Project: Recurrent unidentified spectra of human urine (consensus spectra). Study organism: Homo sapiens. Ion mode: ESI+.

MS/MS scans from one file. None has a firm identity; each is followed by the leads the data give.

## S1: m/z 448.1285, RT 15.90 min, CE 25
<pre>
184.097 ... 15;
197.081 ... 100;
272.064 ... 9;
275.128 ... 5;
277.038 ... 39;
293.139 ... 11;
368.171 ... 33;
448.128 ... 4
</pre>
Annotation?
Neutral losses: SO3 to 368.171. Tentative formulas, best first: C18H26NO10S+, score 0.47. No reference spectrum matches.

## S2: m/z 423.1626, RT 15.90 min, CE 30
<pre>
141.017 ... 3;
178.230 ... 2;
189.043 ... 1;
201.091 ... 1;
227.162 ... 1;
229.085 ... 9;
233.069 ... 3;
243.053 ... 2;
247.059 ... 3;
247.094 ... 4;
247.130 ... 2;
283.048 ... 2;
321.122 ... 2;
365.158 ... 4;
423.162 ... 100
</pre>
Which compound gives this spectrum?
Neutral losses: C6H8O6 to 247.130. Formula: undetermined. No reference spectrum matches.

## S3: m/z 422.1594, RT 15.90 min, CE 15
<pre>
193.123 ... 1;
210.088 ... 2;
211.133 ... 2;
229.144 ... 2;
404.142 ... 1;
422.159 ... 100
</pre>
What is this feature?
Tentative formulas, best first: C16H28N3O8S+, score 0.51. Assuming C16H28N3O8S+: fragments: 229.144 C12H21O4+, 211.133 C12H19O3+, 210.088 C9H12N3O3+, 193.123 C12H17O2+. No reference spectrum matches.

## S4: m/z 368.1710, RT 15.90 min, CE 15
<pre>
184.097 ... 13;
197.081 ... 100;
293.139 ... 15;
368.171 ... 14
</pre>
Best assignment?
Ion C18H26NO7+, likely [M+H]+ of C18H25NO7; structure open. Likely class: Carboxylic acids and derivatives.
Structure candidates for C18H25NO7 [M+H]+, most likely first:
COc1c(O)c(C)c(CC=C(C)CCC(=O)NCC(=O)O)c(O)c1OC (in silico) 0.16
none of these 0.84
Assigned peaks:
368.171 C18H26NO7+ (precursor)
293.139 C16H21O5+ (loss of C2H5NO2)
197.081 C10H13O4+
184.097 C9H14NO3+

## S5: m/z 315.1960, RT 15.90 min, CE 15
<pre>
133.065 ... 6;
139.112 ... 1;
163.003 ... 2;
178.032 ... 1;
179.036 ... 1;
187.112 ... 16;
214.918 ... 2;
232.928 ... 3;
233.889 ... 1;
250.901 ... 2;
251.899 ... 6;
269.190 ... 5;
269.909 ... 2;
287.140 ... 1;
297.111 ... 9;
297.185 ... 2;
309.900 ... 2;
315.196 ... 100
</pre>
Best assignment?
Ion C20H27O3+, likely [M+H]+ of C20H26O3; structure open. Likely class: Prenol lipids.
Structure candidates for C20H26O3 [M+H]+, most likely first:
CC(C)c1ccc2c(c1)C(=O)CC1C(C)(C(=O)O)CCCC21C 0.33
CC(C)c1ccc2c(c1)C(=O)CC1C(C)(OC=O)CCCC21C 0.04
none of these 0.63
Assigned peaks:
315.196 C20H27O3+ (precursor)
297.185 C20H25O2+ (loss of H2O)
269.190 C19H25O+ (loss of CH2O2)
187.112 C13H15O+
139.112 C9H15O+
133.065 C9H9O+

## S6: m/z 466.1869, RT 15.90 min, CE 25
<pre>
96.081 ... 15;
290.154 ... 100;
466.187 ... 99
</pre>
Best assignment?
Neutral losses: C6H8O6 to 290.154. Tentative formulas, best first: C26H28NO7+, score 0.88. If right, neutral C26H27NO7, [M+H]+. Assuming C26H28NO7+: peaks explained: 290.154 C20H20NO+, 96.081 C6H10N+. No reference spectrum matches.

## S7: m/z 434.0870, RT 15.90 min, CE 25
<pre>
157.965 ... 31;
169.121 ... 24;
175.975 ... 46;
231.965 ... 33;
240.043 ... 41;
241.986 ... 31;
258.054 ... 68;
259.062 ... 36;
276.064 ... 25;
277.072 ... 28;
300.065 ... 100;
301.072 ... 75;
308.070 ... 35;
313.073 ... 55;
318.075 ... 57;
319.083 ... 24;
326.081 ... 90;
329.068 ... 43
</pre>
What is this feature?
Neutral losses: C6H8O6 to 258.054. Formula: undetermined. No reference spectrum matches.

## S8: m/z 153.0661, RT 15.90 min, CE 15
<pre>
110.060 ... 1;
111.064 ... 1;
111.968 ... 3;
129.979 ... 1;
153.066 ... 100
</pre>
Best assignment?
Composition C7H9N2O2+; not identified further.

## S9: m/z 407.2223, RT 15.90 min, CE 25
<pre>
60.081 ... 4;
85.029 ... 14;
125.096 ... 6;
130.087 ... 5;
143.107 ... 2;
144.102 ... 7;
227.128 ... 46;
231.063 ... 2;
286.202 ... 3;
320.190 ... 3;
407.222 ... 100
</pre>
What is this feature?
Ion C18H35N2O6S+, likely [M+H]+ of C18H34N2O6S; structure open.
Assigned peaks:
407.222 C18H35N2O6S+ (precursor)
320.190 C15H30NO4S+ (loss of C3H5NO2)
286.202 C15H28NO4+
227.128 C12H19O4+
144.102 C7H14NO2+
143.107 C8H15O2+
130.087 C6H12NO2+
125.096 C8H13O+
85.029 C4H5O2+
60.081 C3H10N+

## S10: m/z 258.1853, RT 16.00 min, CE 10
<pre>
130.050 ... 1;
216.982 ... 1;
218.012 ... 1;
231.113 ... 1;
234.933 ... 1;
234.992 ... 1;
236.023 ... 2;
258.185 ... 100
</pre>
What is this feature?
Ion formula probably C17H24NO+. This scan alone may not settle the call.

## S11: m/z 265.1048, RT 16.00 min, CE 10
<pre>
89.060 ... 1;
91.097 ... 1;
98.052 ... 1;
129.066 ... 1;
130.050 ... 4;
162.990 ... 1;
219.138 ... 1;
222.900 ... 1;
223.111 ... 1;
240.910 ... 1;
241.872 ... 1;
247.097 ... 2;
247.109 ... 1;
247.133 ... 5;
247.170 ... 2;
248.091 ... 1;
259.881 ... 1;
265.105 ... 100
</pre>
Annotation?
By mass alone: 130.050 C5H8NO3+, 129.066 C5H9N2O2+, 89.060 C4H9O2+. Commonly read as 89.060 (polyethylene glycol unit), though other structures fit. Formula: undetermined. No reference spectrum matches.

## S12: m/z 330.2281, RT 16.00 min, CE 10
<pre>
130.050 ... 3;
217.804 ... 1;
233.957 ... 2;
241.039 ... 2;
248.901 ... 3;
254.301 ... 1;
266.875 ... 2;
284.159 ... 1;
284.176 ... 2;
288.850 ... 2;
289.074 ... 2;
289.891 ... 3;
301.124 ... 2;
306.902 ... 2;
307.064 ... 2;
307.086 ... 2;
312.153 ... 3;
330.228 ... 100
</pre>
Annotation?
Composition C17H32NO5+; not identified further. This scan alone may not settle the call.

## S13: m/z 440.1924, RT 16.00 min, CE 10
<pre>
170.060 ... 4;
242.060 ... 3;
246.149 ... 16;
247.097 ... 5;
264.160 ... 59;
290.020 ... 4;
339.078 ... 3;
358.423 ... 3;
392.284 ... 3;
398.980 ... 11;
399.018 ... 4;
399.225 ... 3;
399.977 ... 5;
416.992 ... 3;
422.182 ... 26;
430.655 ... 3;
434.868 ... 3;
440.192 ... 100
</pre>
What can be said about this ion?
Ion formula probably C21H30NO9+.
Assigned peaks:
440.192 C21H30NO9+ (precursor)
422.182 C21H28NO8+ (loss of H2O)
264.160 C15H22NO3+
247.097 C14H15O4+
246.149 C15H20NO2+
170.060 C11H8NO+

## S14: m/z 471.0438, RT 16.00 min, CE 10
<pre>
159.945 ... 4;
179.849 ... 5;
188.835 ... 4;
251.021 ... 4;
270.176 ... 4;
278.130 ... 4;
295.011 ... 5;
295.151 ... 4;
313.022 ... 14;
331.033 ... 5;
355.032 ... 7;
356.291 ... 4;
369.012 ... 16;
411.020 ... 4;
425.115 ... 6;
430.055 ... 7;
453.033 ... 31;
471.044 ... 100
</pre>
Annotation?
Neutral losses: H2O to 453.033, C6H8O6 to 295.011. Formula: undetermined. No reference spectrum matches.

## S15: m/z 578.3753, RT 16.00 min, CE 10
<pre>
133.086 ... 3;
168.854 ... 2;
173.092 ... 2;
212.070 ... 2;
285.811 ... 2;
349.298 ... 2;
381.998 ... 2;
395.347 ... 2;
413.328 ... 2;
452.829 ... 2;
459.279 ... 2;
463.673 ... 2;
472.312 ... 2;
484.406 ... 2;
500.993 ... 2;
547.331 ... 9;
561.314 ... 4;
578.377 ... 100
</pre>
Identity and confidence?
By mass alone: 173.092 C7H13N2O3+, 133.086 C6H13O3+. Commonly read as 133.086 (polyethylene glycol unit), though other structures fit. Formula: undetermined. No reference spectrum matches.

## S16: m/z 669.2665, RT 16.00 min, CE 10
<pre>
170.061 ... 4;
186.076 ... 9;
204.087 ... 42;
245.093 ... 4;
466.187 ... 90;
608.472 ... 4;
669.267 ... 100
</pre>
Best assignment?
Neutral losses: C8H13NO5 to 466.187. Tentative formulas, best first: C35H45N2O7S2+, score 0.10; C34H41N2O12+, score 0.10. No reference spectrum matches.

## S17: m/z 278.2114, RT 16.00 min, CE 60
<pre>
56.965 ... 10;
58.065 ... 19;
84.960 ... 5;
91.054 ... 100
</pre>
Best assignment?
Ion C17H28NO2+, likely [M+H]+ of C17H27NO2; structure open. Likely class: Benzene and substituted derivatives.
Assigned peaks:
91.054 C7H7+
58.065 C3H8N+

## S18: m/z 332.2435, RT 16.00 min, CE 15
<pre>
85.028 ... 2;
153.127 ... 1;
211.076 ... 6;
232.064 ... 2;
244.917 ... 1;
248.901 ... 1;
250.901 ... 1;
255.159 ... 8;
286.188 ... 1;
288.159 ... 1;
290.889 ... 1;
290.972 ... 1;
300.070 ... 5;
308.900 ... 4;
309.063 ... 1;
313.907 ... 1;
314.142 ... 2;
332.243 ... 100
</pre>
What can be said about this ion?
Ion formula probably C17H34NO5+.

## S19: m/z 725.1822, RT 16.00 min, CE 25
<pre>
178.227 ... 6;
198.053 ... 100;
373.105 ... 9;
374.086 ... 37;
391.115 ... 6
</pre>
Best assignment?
Ion formula probably C32H34N2NaO16+.
Structure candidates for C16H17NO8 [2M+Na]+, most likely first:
Indolylacetylglucuronide, O=C(Cc1c[nH]c2ccccc12)OC1OC(C(=O)O)C(O)C(O)C1O 0.30
none of these 0.70
Assigned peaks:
391.115 C18H19N2O8+
374.086 C16H17NNaO8+
373.105 C21H18NaO5+
198.053 C10H9NNaO2+

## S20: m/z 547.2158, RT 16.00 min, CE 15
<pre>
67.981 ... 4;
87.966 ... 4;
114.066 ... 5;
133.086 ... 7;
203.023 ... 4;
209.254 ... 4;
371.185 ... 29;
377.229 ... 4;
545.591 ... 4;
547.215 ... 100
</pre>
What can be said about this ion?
Ion formula probably C26H36NaO11+.
Assigned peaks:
547.215 C26H36NaO11+ (precursor)
371.185 C22H27O5+
133.086 C6H13O3+

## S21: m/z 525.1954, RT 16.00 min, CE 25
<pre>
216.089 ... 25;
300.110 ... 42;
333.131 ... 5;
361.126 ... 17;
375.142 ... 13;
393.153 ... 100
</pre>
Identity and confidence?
[M+H]+ of C21H28N6O10; best candidate, uncertain: COC(=O)NC(C(=O)OC)C(O)Cc1c(C)nc2n(C)c3c(ncn3C3OC(CO)C(O)C3O)c(=O)n12.
Structure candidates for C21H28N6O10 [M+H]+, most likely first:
COC(=O)NC(C(=O)OC)C(O)Cc1c(C)nc2n(C)c3c(ncn3C3OC(CO)C(O)C3O)c(=O)n12 0.56
none of these 0.44
Assigned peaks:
393.153 C16H21N6O6+
375.142 C16H19N6O5+
361.126 C15H17N6O5+
333.131 C14H17N6O4+
300.110 C14H14N5O3+
216.089 C10H10N5O+

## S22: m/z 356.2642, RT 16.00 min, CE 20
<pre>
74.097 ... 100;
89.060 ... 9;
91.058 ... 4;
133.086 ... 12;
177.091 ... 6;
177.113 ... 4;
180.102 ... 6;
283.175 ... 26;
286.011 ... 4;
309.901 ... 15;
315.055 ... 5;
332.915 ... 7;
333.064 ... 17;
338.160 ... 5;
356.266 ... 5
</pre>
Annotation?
Ion formula probably C16H38NO7+.
Assigned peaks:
356.266 C16H38NO7+ (precursor)
283.175 C12H27O7+ (loss of C4H11N)
180.102 C10H14NO2+
177.113 C8H17O4+
177.091 C11H13O2+
133.086 C6H13O3+
89.060 C4H9O2+

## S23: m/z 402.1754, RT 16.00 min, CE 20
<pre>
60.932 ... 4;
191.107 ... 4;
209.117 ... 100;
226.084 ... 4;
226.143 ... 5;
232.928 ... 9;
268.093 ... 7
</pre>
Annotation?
Ion formula probably C16H29NNaO9+. This ion alone may not settle the call.
Assigned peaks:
209.117 C12H17O3+
191.107 C12H15O2+

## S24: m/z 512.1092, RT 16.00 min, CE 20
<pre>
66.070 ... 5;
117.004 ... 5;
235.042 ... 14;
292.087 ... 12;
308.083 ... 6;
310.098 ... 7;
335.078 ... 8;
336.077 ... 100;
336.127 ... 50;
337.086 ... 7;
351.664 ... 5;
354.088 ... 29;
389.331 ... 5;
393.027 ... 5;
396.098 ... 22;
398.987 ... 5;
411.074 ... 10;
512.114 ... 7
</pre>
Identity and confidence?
Neutral losses: C6H8O6 to 336.077. Tentative formulas, best first: C27H18N3O8+, score 0.33. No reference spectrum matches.

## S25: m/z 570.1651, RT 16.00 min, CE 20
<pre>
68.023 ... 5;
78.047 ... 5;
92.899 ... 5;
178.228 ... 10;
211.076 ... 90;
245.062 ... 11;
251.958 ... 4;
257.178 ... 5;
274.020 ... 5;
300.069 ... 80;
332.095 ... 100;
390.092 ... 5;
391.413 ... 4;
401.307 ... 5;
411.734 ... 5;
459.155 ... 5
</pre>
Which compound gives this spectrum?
Formula: undetermined. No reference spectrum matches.
